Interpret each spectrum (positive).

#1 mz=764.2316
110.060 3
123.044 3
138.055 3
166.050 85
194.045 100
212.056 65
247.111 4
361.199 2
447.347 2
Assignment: Likely formula C15H19NO10 ([2M+NH4]+, ion C30H42N3O20+). Another ion of the same compound would help confirm this. (p = 0.79). RT 2.1 min.
Peak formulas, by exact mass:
  212.056 C9H10NO5+
  194.045 C9H8NO4+
  166.050 C8H8NO3+

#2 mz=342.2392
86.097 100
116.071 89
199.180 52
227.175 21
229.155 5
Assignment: Tentatively Ile-Ile-Pro, CCC(C)C(N)C(=O)NC(C(=O)N1CCCC1C(=O)O)C(C)CC or a related isomer (C17H31N3O4, [M+H]+). Class: Carboxylic acids and derivatives. (p = 0.53). RT 2.1 min.
Ranked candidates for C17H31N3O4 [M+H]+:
  0.25 Ile-Ile-Pro, CCC(C)C(N)C(=O)NC(C(=O)N1CCCC1C(=O)O)C(C)CC
  0.08 Ile-Leu-Pro, CCC(C)C(N)C(=O)NC(CC(C)C)C(=O)N1CCCC1C(=O)O
  0.05 Leu-Ile-Pro, CCC(C)C(NC(=O)C(N)CC(C)C)C(=O)N1CCCC1C(=O)O
  0.05 Leu-Leu-Pro, CC(C)CC(N)C(=O)NC(CC(C)C)C(=O)N1CCCC1C(=O)O
  0.57 other
Peak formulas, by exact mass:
  229.155 C11H21N2O3+
  227.175 C12H23N2O2+
  199.180 C11H23N2O+
  116.071 C5H10NO2+
  86.097 C5H12N+

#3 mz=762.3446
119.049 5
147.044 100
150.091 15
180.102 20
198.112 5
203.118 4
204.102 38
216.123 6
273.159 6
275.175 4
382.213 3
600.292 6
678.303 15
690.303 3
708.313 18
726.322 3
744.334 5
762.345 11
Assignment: Tentative composition C37H52N3O14+. (p = 0.69). RT 2.1 min.
Ranked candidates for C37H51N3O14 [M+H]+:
  0.09 O=C(C=Cc1ccc(OC2OC(CO)C(O)C(O)C2O)cc1)NCCCCNCCCNC(=O)C=Cc1ccc(OC2OC(CO)C(O)C(O)C2O)cc1 (in silico)
  0.05 O=C(C=Cc1ccc(O)cc1)NCCCN(CCCCNCC(=O)C(O)C(OC1OC(CO)C(O)C(O)C1O)C(O)CO)C(=O)C=Cc1ccc(O)cc1 (in silico)
  0.86 other
Peak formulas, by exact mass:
  762.345 C37H52N3O14+ precursor
  744.334 C37H50N3O13+ (loss of H2O)
  708.313 C37H46N3O11+ (loss of 3 H2O)
  678.303 C36H44N3O10+ (loss of CH8O4)
  600.292 C31H42N3O9+
  273.159 C16H21N2O2+
  216.123 C10H18NO4+
  204.102 C12H14NO2+
  203.118 C12H15N2O+
  198.112 C10H16NO3+
  180.102 C10H14NO2+
  150.091 C9H12NO+
  147.044 C9H7O2+
  119.049 C8H7O+

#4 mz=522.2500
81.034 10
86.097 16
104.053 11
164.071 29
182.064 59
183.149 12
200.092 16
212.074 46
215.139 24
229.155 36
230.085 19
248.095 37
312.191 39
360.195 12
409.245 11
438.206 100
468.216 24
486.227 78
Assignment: Likely formula C22H39N3O9S ([M+H]+, ion C22H40N3O9S+). This scan alone may not settle the call. (p = 0.76). RT 2.1 min.
Ranked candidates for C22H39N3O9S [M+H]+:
  0.10 CSCCC(NC(=O)C1CCCN1C(=O)C(CC(C)C)NCC(=O)C(O)C(O)C(O)CO)C(=O)O (in silico)
  0.90 other
Peak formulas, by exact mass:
  486.227 C22H36N3O7S+ (loss of 2 H2O)
  468.216 C22H34N3O6S+ (loss of 3 H2O)
  438.206 C21H32N3O5S+ (loss of CH8O4)
  409.245 C19H37O9+
  360.195 C16H30N3O4S+
  312.191 C15H26N3O4+
  248.095 C10H18NO4S+
  230.085 C10H16NO3S+
  229.155 C11H21N2O3+
  215.139 C10H19N2O3+
  212.074 C10H14NO2S+
  200.092 C9H14NO4+
  183.149 C10H19N2O+
  182.064 C9H12NOS+
  164.071 C9H10NO2+
  104.053 C4H10NS+
  86.097 C5H12N+
  81.034 C5H5O+

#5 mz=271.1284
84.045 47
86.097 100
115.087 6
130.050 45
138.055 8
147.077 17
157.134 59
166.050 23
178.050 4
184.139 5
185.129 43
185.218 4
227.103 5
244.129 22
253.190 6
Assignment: Tentative composition C12H19N2O5+. (p = 0.63). RT 2.1 min.
Peak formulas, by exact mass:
  227.103 C10H15N2O4+ (loss of C2H4O)
  185.129 C9H17N2O2+ (loss of C3H2O3)
  178.050 C9H8NO3+ (loss of C3H11NO2)
  166.050 C8H8NO3+
  157.134 C8H17N2O+
  147.077 C5H11N2O3+
  138.055 C7H8NO2+
  130.050 C5H8NO3+
  115.087 C5H11N2O+
  86.097 C5H12N+
  84.045 C4H6NO+

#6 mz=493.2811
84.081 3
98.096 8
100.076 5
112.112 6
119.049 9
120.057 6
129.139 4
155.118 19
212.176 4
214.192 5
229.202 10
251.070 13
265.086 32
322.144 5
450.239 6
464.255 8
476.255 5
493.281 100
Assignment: Tentatively O=C1C2c3cc(ccc3OC2c2ccc(O)cc2)C2CC(O)=NCCCN1CCCCNCCCN2 or a related isomer (C28H36N4O4, [M+H]+). Class: 2-arylbenzofuran flavonoids. (p = 0.52). RT 2.1 min.
Ranked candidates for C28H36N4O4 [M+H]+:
  0.35 O=C1C2c3cc(ccc3OC2c2ccc(O)cc2)C2CC(O)=NCCCN1CCCCNCCCN2
  0.12 O=C1CC2NCCCNCCCCN(CCCN1)C(=O)C=Cc1ccc(O)c(c1)Oc1ccc2cc1
  0.11 O=C1CC2NCCCNCCCCN(CCCN1)C(=O)C1c3c(cccc32)OC1c1ccc(O)cc1
  0.06 O=C1CC2NCCCCNCCCN(CCCN1)C(=O)C1c3cc2ccc3OC1c1ccc(O)cc1
  0.36 other
Peak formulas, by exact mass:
  493.281 C28H37N4O4+ precursor
  476.255 C28H34N3O4+ (loss of NH3)
  464.255 C27H34N3O4+ (loss of CH3N)
  450.239 C26H32N3O4+ (loss of C2H5N)
  322.144 C20H20NO3+
  265.086 C17H13O3+
  251.070 C16H11O3+
  229.202 C11H25N4O+
  214.192 C11H24N3O+
  212.176 C11H22N3O+
  155.118 C8H15N2O+
  129.139 C7H17N2+
  120.057 C8H8O+•
  119.049 C8H7O+
  112.112 C7H14N+
  100.076 C5H10NO+
  98.096 C6H12N+
  84.081 C5H10N+

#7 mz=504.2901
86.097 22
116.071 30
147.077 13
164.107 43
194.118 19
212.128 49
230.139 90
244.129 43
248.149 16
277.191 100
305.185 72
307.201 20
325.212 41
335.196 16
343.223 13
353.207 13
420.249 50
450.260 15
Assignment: Tentative composition C23H42N3O9+. (p = 0.68). RT 2.1 min.
Peak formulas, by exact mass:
  450.260 C23H36N3O6+ (loss of 3 H2O)
  420.249 C22H34N3O5+ (loss of CH8O4)
  353.207 C18H29N2O5+
  343.223 C17H31N2O5+
  325.212 C17H29N2O4+
  307.201 C17H27N2O3+
  277.191 C16H25N2O2+
  248.149 C11H22NO5+
  244.129 C10H18N3O4+
  230.139 C11H20NO4+
  212.128 C11H18NO3+
  194.118 C11H16NO2+
  164.107 C10H14NO+
  147.077 C5H11N2O3+
  116.071 C5H10NO2+
  86.097 C5H12N+

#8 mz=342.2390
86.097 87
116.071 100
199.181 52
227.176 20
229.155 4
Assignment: Tentatively Ile-Ile-Pro, CCC(C)C(N)C(=O)NC(C(=O)N1CCCC1C(=O)O)C(C)CC or a related isomer (C17H31N3O4, [M+H]+). Class: Carboxylic acids and derivatives. (p = 0.53). RT 2.2 min.
Ranked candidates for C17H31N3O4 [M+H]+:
  0.25 Ile-Ile-Pro, CCC(C)C(N)C(=O)NC(C(=O)N1CCCC1C(=O)O)C(C)CC
  0.08 Ile-Leu-Pro, CCC(C)C(N)C(=O)NC(CC(C)C)C(=O)N1CCCC1C(=O)O
  0.05 Leu-Ile-Pro, CCC(C)C(NC(=O)C(N)CC(C)C)C(=O)N1CCCC1C(=O)O
  0.05 Leu-Leu-Pro, CC(C)CC(N)C(=O)NC(CC(C)C)C(=O)N1CCCC1C(=O)O
  0.57 other
Peak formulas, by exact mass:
  229.155 C11H21N2O3+
  227.176 C12H23N2O2+
  199.181 C11H23N2O+
  116.071 C5H10NO2+
  86.097 C5H12N+

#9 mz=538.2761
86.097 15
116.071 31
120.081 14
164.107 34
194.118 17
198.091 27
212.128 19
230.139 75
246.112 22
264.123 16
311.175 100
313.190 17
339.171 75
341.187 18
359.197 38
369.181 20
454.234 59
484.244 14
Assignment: Likely formula C26H39N3O9 ([M+H]+, ion C26H40N3O9+). (p = 0.76). RT 2.2 min.
Ranked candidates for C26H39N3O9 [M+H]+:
  0.10 CC(C)CC(NCC(=O)C(O)C(O)C(O)CO)C(=O)NC(Cc1ccccc1)C(=O)N1CCCC1C(=O)O (in silico)
  0.90 other
Peak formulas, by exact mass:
  484.244 C26H34N3O6+ (loss of 3 H2O)
  454.234 C25H32N3O5+ (loss of CH8O4)
  359.197 C20H27N2O4+
  341.187 C20H25N2O3+
  313.190 C19H25N2O2+
  311.175 C19H23N2O2+
  264.123 C14H18NO4+
  246.112 C14H16NO3+
  230.139 C11H20NO4+
  212.128 C11H18NO3+
  198.091 C13H12NO+
  194.118 C11H16NO2+
  164.107 C10H14NO+
  120.081 C8H10N+
  116.071 C5H10NO2+
  86.097 C5H12N+

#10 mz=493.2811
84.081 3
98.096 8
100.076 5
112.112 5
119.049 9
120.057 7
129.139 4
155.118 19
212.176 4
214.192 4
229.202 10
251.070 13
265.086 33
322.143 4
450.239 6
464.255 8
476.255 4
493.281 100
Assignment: Tentatively O=C1C2c3cc(ccc3OC2c2ccc(O)cc2)C2CC(O)=NCCCN1CCCCNCCCN2 or a related isomer (C28H36N4O4, [M+H]+). Class: 2-arylbenzofuran flavonoids. (p = 0.52). RT 2.2 min.
Ranked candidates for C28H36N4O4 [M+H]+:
  0.35 O=C1C2c3cc(ccc3OC2c2ccc(O)cc2)C2CC(O)=NCCCN1CCCCNCCCN2
  0.12 O=C1CC2NCCCNCCCCN(CCCN1)C(=O)C=Cc1ccc(O)c(c1)Oc1ccc2cc1
  0.11 O=C1CC2NCCCNCCCCN(CCCN1)C(=O)C1c3c(cccc32)OC1c1ccc(O)cc1
  0.06 O=C1CC2NCCCCNCCCN(CCCN1)C(=O)C1c3cc2ccc3OC1c1ccc(O)cc1
  0.36 other
Peak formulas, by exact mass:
  493.281 C28H37N4O4+ precursor
  476.255 C28H34N3O4+ (loss of NH3)
  464.255 C27H34N3O4+ (loss of CH3N)
  450.239 C26H32N3O4+ (loss of C2H5N)
  322.143 C20H20NO3+
  265.086 C17H13O3+
  251.070 C16H11O3+
  229.202 C11H25N4O+
  214.192 C11H24N3O+
  212.176 C11H22N3O+
  155.118 C8H15N2O+
  129.139 C7H17N2+
  120.057 C8H8O+•
  119.049 C8H7O+
  112.112 C7H14N+
  100.076 C5H10NO+
  98.096 C6H12N+
  84.081 C5H10N+

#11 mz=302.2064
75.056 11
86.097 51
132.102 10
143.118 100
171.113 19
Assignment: Tentatively Gly-Leu-Ile, CCC(C)C(NC(=O)C(CC(C)C)NC(=O)CN)C(=O)O or a related isomer (C14H27N3O4, [M+H]+). (p = 0.50). RT 2.2 min.
Ranked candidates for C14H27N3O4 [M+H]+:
  0.17 Gly-Ile-Ile, CCC(C)C(NC(=O)C(NC(=O)CN)C(C)CC)C(=O)O
  0.05 Gly-Leu-Ile, CCC(C)C(NC(=O)C(CC(C)C)NC(=O)CN)C(=O)O
  0.04 Gly-Ile-Leu, CCC(C)C(NC(=O)CN)C(=O)NC(CC(C)C)C(=O)O
  0.74 other
Peak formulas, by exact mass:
  171.113 C8H15N2O2+
  143.118 C7H15N2O+
  132.102 C6H14NO2+
  86.097 C5H12N+
  75.056 C2H7N2O+

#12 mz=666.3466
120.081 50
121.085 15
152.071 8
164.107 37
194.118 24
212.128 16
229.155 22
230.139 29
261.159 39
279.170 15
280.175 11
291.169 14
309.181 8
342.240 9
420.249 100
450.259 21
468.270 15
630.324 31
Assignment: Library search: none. Formula: undetermined. Neutral losses: 2 H2O to 630.324. Small ions: 120.081 C8H10N+. Often a marker: 120.081 (phenylalanine immonium); isomers are possible. RT 2.3 min.

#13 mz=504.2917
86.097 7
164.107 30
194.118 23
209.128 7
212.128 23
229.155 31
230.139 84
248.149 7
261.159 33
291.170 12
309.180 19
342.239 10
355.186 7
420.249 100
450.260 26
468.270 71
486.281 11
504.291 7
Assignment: Tentative composition C23H42N3O9+. (p = 0.56). RT 2.3 min.
Peak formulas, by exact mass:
  504.291 C23H42N3O9+ precursor
  486.281 C23H40N3O8+ (loss of H2O)
  468.270 C23H38N3O7+ (loss of 2 H2O)
  450.260 C23H36N3O6+ (loss of 3 H2O)
  420.249 C22H34N3O5+ (loss of CH8O4)
  355.186 C17H27N2O6+
  342.239 C17H32N3O4+
  309.180 C16H25N2O4+
  261.159 C15H21N2O2+
  248.149 C11H22NO5+
  230.139 C11H20NO4+
  229.155 C11H21N2O3+
  212.128 C11H18NO3+
  209.128 C11H17N2O2+
  194.118 C11H16NO2+
  164.107 C10H14NO+
  86.097 C5H12N+

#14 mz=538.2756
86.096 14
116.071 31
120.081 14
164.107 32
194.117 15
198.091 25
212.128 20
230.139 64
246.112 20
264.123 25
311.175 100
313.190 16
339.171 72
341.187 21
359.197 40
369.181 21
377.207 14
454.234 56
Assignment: Likely formula C26H39N3O9 ([M+H]+, ion C26H40N3O9+). (p = 0.76). RT 2.3 min.
Ranked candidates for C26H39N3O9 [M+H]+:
  0.10 CC(C)CC(NCC(=O)C(O)C(O)C(O)CO)C(=O)NC(Cc1ccccc1)C(=O)N1CCCC1C(=O)O (in silico)
  0.90 other
Peak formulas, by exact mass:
  454.234 C25H32N3O5+ (loss of CH8O4)
  377.207 C20H29N2O5+
  359.197 C20H27N2O4+
  341.187 C20H25N2O3+
  313.190 C19H25N2O2+
  311.175 C19H23N2O2+
  264.123 C14H18NO4+
  246.112 C14H16NO3+
  230.139 C11H20NO4+
  212.128 C11H18NO3+
  198.091 C13H12NO+
  194.117 C11H16NO2+
  164.107 C10H14NO+
  120.081 C8H10N+
  116.071 C5H10NO2+
  86.096 C5H12N+

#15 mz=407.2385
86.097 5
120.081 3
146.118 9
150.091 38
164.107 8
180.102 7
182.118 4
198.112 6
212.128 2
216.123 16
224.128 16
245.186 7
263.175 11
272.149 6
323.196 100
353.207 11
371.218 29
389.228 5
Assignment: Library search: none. Formula candidates: C18H35N2O8+ (score 0.68, explains 94%). Top candidate: [M+H]+ of C18H34N2O8. Under C18H35N2O8+: main product ions: 389.228 C18H33N2O7+, 371.218 C18H31N2O6+, 353.207 C18H29N2O5+, 323.196 C17H27N2O4+, 272.149 C13H22NO5+, 263.175 C15H23N2O2+, 245.186 C12H25N2O3+, 216.123 C10H18NO4+, 198.112 C10H16NO3+, 182.118 C10H16NO2+, 180.102 C10H14NO2+, 164.107 C10H14NO+, 150.091 C9H12NO+, 146.118 C7H16NO2+, 86.097 C5H12N+. Neutral losses: 2 H2O to 371.218, 3 H2O to 353.207. RT 2.3 min.

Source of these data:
Organism: Zea mays
Mass spectrometer: Q-Exactive
Preparation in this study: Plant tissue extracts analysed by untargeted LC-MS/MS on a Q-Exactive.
Treatment: uninoculated control
Time: time point T4
Material: seed
Project: Corn Time Laps II
